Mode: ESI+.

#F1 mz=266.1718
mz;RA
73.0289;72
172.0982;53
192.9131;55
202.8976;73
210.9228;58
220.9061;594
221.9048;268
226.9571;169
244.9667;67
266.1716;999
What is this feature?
The ion is C13H25NNaO3+. This ion alone may not settle the call. RT = 218 s

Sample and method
Species: Homo sapiens
Mass spectrometer: Q Exactive
Preparation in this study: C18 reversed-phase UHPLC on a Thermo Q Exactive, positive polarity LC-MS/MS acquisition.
Method: C18 RP-UHPLC, positive mode, Q Exactive
Material: blood plasma
Title: ONR HumanStudy
